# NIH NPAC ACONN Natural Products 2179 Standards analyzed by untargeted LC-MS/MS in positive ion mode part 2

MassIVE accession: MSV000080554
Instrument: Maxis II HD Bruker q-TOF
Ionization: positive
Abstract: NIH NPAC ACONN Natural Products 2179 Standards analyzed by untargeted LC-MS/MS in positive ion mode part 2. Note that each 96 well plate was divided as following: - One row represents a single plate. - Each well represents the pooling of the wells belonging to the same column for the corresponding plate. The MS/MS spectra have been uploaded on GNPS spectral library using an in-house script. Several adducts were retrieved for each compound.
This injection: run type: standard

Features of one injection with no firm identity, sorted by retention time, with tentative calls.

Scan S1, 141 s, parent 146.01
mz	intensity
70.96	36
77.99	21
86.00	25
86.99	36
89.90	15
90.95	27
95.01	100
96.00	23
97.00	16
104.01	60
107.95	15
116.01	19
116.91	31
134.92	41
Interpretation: Reads as inorganic or metal-containing ion. This scan alone may not settle the call. Estimated probability 0.72.

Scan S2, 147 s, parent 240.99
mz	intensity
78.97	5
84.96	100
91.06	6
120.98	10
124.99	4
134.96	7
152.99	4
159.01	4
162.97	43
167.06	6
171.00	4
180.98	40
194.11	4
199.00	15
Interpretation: Reads as inorganic or metal-containing ion. Estimated probability 0.80.

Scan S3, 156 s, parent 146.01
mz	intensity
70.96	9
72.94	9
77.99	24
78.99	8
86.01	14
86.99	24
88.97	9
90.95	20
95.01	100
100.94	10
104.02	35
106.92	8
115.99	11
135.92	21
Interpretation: Reads as inorganic or metal-containing ion. This scan alone may not settle the call. Estimated probability 0.73.

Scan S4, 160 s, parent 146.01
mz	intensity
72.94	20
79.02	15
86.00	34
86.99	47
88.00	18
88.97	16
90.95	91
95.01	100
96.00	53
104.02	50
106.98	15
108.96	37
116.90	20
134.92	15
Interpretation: Reads as inorganic or metal-containing ion. This scan alone may not settle the call. Estimated probability 0.64.

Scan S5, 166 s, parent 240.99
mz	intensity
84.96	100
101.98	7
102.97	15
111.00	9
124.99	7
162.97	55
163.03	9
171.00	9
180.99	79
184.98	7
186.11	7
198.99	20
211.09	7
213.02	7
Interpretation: Reads as inorganic or metal-containing ion. Estimated probability 0.80.

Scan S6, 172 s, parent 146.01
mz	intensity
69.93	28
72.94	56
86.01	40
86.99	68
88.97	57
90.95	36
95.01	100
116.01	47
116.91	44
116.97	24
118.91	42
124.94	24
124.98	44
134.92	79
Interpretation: Reads as inorganic or metal-containing ion. This scan alone may not settle the call. Estimated probability 0.73.

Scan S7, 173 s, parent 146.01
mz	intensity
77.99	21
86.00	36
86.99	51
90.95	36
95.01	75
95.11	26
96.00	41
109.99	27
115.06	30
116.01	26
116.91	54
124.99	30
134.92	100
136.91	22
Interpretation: Reads as inorganic or metal-containing ion. This scan alone may not settle the call. Estimated probability 0.71.

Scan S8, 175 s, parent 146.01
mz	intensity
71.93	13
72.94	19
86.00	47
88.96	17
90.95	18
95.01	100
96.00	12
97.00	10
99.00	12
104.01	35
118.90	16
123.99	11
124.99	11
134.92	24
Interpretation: Reads as inorganic or metal-containing ion. This scan alone may not settle the call. Estimated probability 0.73.

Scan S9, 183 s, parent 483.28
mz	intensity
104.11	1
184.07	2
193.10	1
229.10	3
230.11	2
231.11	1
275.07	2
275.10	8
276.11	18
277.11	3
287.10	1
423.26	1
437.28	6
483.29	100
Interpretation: [M+H]+ of C28H38N2O5; best candidate, uncertain: CC1CCC2C(C)(C)C(O)CCC2(C)C12Cc1c(O)cc3c(c1O2)CN(C1CCCNC1=O)C3=O. Estimated probability 0.50.
Possible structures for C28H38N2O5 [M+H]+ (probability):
- CC1CCC2C(C)(C)C(O)CCC2(C)C12Cc1c(O)cc3c(c1O2)CN(C1CCCNC1=O)C3=O 0.50
- FGFC2, CC(C)=CCCC(C)=CCCC1(C)Oc2c(c(O)cc3c2CN(C2CCCNC2=O)C3=O)CC1O 0.05
- none of these 0.45

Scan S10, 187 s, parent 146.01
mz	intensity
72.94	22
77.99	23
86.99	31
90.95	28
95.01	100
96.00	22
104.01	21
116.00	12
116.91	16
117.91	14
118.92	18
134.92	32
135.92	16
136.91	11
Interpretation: Reads as inorganic or metal-containing ion. This scan alone may not settle the call. Estimated probability 0.73.

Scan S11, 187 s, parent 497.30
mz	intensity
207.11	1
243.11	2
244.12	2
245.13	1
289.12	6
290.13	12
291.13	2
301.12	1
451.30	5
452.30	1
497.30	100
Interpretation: Best ion formula, uncertain: C29H41N2O5+. Estimated probability 0.71.

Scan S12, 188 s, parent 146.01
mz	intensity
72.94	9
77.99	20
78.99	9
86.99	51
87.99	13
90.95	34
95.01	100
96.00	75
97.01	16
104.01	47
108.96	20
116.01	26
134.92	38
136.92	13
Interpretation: Reads as inorganic or metal-containing ion. This scan alone may not settle the call. Estimated probability 0.72.

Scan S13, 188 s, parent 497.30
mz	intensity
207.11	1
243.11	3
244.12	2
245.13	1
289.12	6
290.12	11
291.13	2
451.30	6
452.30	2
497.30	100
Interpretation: Best ion formula, uncertain: C29H41N2O5+. Estimated probability 0.71.

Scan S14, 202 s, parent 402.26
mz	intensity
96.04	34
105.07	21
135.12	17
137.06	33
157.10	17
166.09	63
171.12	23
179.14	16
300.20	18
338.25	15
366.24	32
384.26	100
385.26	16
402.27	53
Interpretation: Ion C24H36NO4+, likely [M+H]+ of C24H35NO4; structure open. Estimated probability 0.84.
Possible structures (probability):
- Aspochalasin M, CC1=CC2C=C(C)C(C)C3C(CC(C)C)NC(=O)C23C(=O)CCC(O)C(=O)CC1 as [M+H]+ 0.37
- CC1=CC2C3C4OC(C)(CCC4O)C3CC(=O)C23C(=O)NC(CC(C)C)C3C1C as [M+H]+ 0.07
- Aspergillin PZ, CC1=CC2C3C(CC(=O)C24C(=O)NC(CC(C)C)C4C1C)C1OC3(C)CCC1O as [M+H]+ 0.06
- Aspochalasin E, CC1=CC2C=C(C)C(C)C3C(CC(C)C)NC(=O)C23C(=O)CC(O)C(O)C(O)CC1 as [M+H-H2O]+ 0.04
- none of these 0.46

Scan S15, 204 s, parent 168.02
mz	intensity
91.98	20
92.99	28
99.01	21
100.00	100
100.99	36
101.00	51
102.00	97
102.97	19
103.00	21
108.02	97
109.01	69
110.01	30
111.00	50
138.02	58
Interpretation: Likely magnesium adduct ion: MgC5H8N2OS+. Estimated probability 0.67.

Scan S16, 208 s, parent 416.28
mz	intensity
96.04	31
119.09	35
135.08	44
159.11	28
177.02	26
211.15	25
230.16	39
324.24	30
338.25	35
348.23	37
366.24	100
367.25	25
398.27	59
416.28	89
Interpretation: Best ion formula, uncertain: C25H38NO4+. Estimated probability 0.76.
Possible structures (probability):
- Flavichalasine F, COC1CC(=O)C23C(=O)NC(CC(C)C)C2C(C)C(C)=CC3C=C(C)CCC(O)C1O as [M+H-H2O]+ 0.06
- COC(=O)CCCCCCN1C(=O)CCC1C=CC(O)C(C)CCc1ccccc1 as [M+H]+ 0.05
- aspochalasin K, COC1C(O)CCC(C)=CC2C=C(C)C(C)C3C(CC(C)C)NC(=O)C23C(=O)CC1O as [M+H-H2O]+ 0.03
- none of these 0.86

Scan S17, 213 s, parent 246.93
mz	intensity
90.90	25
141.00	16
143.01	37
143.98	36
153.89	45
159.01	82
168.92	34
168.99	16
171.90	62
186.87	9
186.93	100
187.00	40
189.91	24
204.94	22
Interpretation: Reads as inorganic or metal-containing ion. This scan alone may not settle the call. Estimated probability 0.72.

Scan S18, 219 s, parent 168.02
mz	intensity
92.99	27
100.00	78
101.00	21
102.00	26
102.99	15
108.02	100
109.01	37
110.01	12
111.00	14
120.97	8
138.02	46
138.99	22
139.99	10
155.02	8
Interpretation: Likely magnesium adduct ion: MgC5H8N2OS+. Estimated probability 0.67.

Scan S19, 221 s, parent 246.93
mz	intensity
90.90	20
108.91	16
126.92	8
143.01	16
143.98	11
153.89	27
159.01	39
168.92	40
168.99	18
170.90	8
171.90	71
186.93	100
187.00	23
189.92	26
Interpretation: Reads as inorganic or metal-containing ion. This scan alone may not settle the call. Estimated probability 0.74.

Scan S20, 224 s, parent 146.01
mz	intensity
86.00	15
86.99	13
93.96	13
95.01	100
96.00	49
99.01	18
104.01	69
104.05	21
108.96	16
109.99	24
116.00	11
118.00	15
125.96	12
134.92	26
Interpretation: Reads as inorganic or metal-containing ion. This scan alone may not settle the call. Estimated probability 0.55.

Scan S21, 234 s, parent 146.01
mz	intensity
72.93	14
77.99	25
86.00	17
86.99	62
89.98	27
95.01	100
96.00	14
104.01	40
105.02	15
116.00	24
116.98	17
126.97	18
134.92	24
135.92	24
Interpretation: Reads as inorganic or metal-containing ion. This scan alone may not settle the call. Estimated probability 0.69.

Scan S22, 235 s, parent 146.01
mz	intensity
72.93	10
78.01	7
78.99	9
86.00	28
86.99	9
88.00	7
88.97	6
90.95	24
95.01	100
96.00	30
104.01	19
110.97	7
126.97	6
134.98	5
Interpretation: Reads as inorganic or metal-containing ion. This scan alone may not settle the call. Estimated probability 0.69.

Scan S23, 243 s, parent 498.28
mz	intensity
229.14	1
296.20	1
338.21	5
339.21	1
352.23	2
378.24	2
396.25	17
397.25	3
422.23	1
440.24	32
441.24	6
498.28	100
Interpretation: Likely CC1=CC2C=C(C)C(C)C3C(CC(C)C)NC(=O)C23OC(=O)CC2OC(C)(C)OC2C(O)CC1 (C27H41NO6, [M+Na]+). Likely class: Macrolides and analogues. Estimated probability 0.83.
Possible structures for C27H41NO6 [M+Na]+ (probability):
- CC1=CC2C=C(C)C(C)C3C(CC(C)C)NC(=O)C23OC(=O)CC2OC(C)(C)OC2C(O)CC1 0.83
- none of these 0.17

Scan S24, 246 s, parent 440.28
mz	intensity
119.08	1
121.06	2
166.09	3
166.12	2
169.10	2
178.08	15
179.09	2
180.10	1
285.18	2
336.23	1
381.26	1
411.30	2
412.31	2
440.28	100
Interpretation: Best ion formula, uncertain: C25H39NNaO4+. This scan alone may not settle the call. Estimated probability 0.77.

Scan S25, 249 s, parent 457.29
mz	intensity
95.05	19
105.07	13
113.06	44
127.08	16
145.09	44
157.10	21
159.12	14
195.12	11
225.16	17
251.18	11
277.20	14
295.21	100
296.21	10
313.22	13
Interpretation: Best ion formula, uncertain: C28H41O5+. Likely class: Steroids and steroid derivatives. Estimated probability 0.78.

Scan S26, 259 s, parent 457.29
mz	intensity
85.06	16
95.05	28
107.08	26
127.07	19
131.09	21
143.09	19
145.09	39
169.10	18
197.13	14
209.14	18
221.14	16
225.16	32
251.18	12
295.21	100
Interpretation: Best ion formula, uncertain: C28H41O5+. Estimated probability 0.59.

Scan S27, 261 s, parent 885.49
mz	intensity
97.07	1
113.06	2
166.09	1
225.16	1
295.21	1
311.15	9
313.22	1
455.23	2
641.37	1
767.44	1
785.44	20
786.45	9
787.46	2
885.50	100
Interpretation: Ion C47H74NaO14+, likely [M+Na]+ of C47H74O14; structure open. Estimated probability 0.89.
Possible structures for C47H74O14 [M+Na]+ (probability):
- CC=C(C)C(=O)OC1CC2C(CC=C3CC(OC4CC(OC)C(OC5CC(OC)C(OC6CC(OC)C(O)C(C)O6)C(C)O5)C(C)O4)CCC32C)C2(O)CCC(C(C)=O)C12C (in silico) 0.12
- CC=C(C)C(=O)OC1CC2C(CC=C3CC(OC4CC(OC)C(OC5CC(OC)C(OC6OC(C)C(O)C(C)C6O)C(C)O5)C(C)O4)CCC32C)C2(O)CCC(C(C)=O)C12C 0.10
- CC=C(C)C(=O)OC1CC2C(CC=C3CC(OC4CC(OC)C(OC5CC(C)C(OC6OC(C)C(O)C(OC)C6O)C(C)O5)C(C)O4)CCC32C)C2(O)CCC(C(C)=O)C12C 0.06
- CC=C(C)C(=O)OC1CC(C2CC(OC)C(OC3CC(OC)C(OC4OC(C)C(O)C(OC)C4O)C(C)O3)C(C)O2)CC2=CCC3C(CCC4(C)C(C(C)=O)CCC34O)C21C 0.05
- none of these 0.67

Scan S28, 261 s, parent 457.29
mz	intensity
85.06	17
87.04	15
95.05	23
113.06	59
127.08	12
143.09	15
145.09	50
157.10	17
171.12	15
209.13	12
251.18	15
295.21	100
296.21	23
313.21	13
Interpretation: Best ion formula, uncertain: C28H41O5+. Estimated probability 0.78.

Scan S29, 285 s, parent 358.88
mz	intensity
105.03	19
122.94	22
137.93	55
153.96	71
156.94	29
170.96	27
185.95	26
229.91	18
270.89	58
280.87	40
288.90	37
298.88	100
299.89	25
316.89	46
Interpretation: Reads as inorganic or metal-containing ion. This scan alone may not settle the call. Estimated probability 0.75.
